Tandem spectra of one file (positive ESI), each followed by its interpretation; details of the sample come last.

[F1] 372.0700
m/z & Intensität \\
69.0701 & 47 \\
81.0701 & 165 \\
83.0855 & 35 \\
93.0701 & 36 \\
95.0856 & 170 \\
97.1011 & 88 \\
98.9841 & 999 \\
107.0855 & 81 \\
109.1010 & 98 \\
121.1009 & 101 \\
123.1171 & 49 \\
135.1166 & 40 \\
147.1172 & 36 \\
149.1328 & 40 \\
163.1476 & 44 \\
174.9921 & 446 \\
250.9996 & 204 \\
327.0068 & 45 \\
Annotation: Low-mass fragments fit 109.1010 C8H13+, 107.0855 C8H11+, 97.1011 C7H13+, 95.0856 C7H11+, 81.0701 C6H9+. RT = 4.7 min

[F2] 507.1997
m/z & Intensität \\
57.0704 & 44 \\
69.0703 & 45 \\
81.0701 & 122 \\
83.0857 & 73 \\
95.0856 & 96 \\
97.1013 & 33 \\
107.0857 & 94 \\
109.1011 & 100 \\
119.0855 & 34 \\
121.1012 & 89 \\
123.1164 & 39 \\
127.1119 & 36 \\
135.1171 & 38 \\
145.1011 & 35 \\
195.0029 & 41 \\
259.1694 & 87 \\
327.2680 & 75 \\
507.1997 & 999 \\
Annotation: Low-mass fragments fit 145.1011 C11H13+, 135.1171 C10H15+, 123.1164 C9H15+, 119.0855 C9H11+, 109.1011 C8H13+, 107.0857 C8H11+, 97.1013 C7H13+, 95.0856 C7H11+, 83.0857 C6H11+, 81.0701 C6H9+, 69.0703 C5H9+, 57.0704 C4H9+. Candidate ion formulas, none certain: C29H31O8+ 0.34. RT = 5.0 min

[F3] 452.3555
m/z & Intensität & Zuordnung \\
57.0704 & 421 & C4H9+ \\
59.0496 & 147 & C3H7O+ \\
71.0858 & 385 & C5H11+ \\
81.0700 & 175 & C6H9+ \\
83.0857 & 140 & C6H11+ \\
85.1013 & 240 & C6H13+ \\
87.0441 & 313 & C4H7O2+ \\
89.0598 & 598 & C4H9O2+ \\
95.0856 & 213 & C7H11+ \\
103.0390 & 999 & C4H7O3+ \\
103.0753 & 321 & C5H11O2+ \\
109.1012 & 131 & C8H13+ \\
121.0860 & 283 &  \\
131.0703 & 288 & C6H11O3+ \\
133.0859 & 530 & C6H13O3+ \\
207.1227 & 340 & C9H19O5+ \\
235.1175 & 215 & C10H19O6+ \\
253.1280 & 369 & C10H21O7+ (loss of C13H29N) \\
Annotation: Ion formula probably C23H50NO7+. Estimated probability 0.59. RT = 5.5 min.
Chance of each structure for C23H46O7 [M+NH4]+: CCCCCCCCCCCCCOC(=O)COCCOCCOCCOCCO, p=10%; CCCCCCCCCCCCCOCCOCCOCCOCCOCC(=O)O, p=6%; C=CCCCCCCCCCOCCOCCOCCOCCOCCOCCO, p=4%; not listed, p=80%

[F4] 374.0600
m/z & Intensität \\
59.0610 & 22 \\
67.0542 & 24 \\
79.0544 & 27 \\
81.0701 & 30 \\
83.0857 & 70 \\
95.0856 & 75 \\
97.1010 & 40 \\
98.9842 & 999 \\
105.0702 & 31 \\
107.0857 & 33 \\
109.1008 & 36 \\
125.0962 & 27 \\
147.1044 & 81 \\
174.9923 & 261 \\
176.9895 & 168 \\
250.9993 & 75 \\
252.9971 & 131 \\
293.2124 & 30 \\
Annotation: Low-mass fragments fit 95.0856 C7H11+, 83.0857 C6H11+. Candidate ion formulas, none certain: C12H18NNaO9P+ 0.37. RT = 4.6 min

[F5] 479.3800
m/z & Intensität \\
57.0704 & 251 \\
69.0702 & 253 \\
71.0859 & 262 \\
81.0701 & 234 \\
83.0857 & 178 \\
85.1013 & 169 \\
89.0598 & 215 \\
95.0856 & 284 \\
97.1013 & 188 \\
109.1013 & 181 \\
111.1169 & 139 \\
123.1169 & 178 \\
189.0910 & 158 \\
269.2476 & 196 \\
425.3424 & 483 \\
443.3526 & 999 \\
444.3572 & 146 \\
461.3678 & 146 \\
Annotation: Precursor loses H2O to 461.3678. Low-mass fragments fit 123.1169 C9H15+, 111.1169 C8H15+, 109.1013 C8H13+, 97.1013 C7H13+, 95.0856 C7H11+, 89.0598 C4H9O2+, 85.1013 C6H13+, 83.0857 C6H11+, 81.0701 C6H9+, 71.0859 C5H11+, 69.0702 C5H9+, 57.0704 C4H9+. RT = 5.4 min

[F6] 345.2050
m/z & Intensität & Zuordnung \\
57.0704 & 77 & C4H9+ \\
81.0701 & 135 & C6H9+ \\
89.0597 & 81 &  \\
93.0699 & 63 & C7H9+ \\
95.0857 & 159 & C7H11+ \\
97.1013 & 65 & C7H13+ \\
109.1011 & 74 & C8H13+ \\
121.1013 & 143 &  \\
123.1170 & 41 & C9H15+ \\
133.1013 & 38 &  \\
139.1117 & 184 & C9H15O+ \\
171.0804 & 85 & C12H11O+ (loss of C9H18O3) \\
203.1066 & 999 & C13H15O2+ (loss of C8H14O2) \\
227.1436 & 84 & C16H19O+ (loss of C5H10O3) \\
285.1843 & 110 & C19H25O2+ (loss of C2H4O2) \\
293.2105 & 39 &  \\
309.2054 & 76 &  \\
345.2051 & 481 & C21H29O4+ precursor \\
Annotation: Likely formula C21H28O4 ([M+H]+, ion C21H29O4+). Estimated probability 0.84. RT = 4.7 min.
Chance of each structure for C21H28O4 [M+H]+: Methyl 15-hydroxy-7-oxodehydroabietate, COC(=O)C1(C)CCCC2(C)c3ccc(C(C)(C)O)cc3C(=O)CC12, p=33%; COC(=O)C1(C)CCCC2(C)c3cc(OC)c(C(C)=O)cc3CCC12, p=20%; not listed, p=47%

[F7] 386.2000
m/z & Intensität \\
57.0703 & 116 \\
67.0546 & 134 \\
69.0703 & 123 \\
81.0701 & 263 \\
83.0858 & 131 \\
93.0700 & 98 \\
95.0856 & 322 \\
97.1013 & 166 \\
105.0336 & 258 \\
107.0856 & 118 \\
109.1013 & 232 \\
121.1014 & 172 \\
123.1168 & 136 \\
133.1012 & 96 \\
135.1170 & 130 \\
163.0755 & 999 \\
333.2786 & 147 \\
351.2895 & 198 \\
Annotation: Low-mass fragments fit 135.1170 C10H15+, 133.1012 C10H13+, 123.1168 C9H15+, 109.1013 C8H13+, 107.0856 C8H11+, 97.1013 C7H13+, 95.0856 C7H11+, 93.0700 C7H9+, 83.0858 C6H11+, 81.0701 C6H9+, 69.0703 C5H9+, 67.0546 C5H7+, 57.0703 C4H9+. Candidate ion formulas, none certain: C19H32NO5S+ 0.27. RT = 5.3 min

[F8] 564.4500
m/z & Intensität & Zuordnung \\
57.0704 & 58 & C4H9+ \\
71.0858 & 54 & C5H11+ \\
85.1013 & 33 &  \\
89.0598 & 59 &  \\
97.1012 & 48 & C7H13+ \\
125.0961 & 50 & C8H13O+ \\
133.0859 & 22 &  \\
195.1224 & 22 &  \\
197.1175 & 25 &  \\
199.1327 & 25 &  \\
215.1280 & 999 & C11H19O4+ \\
216.1314 & 42 &  \\
259.1537 & 104 & C13H23O5+ \\
303.1797 & 41 & C15H27O6+ \\
347.2066 & 217 &  \\
Annotation: Likely formula C30H58O8 ([M+NH4]+, ion C30H62NO8+). Estimated probability 0.79. RT = 5.7 min

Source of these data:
Sample origin: Homo sapiens
Mass spectrometer: Q Exactive
Preparation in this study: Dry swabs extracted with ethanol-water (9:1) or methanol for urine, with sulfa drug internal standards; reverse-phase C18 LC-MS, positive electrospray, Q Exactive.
Run details: method: C18 positive ESI, Q Exactive
Dataset: Amerindians UrbanizationGradient
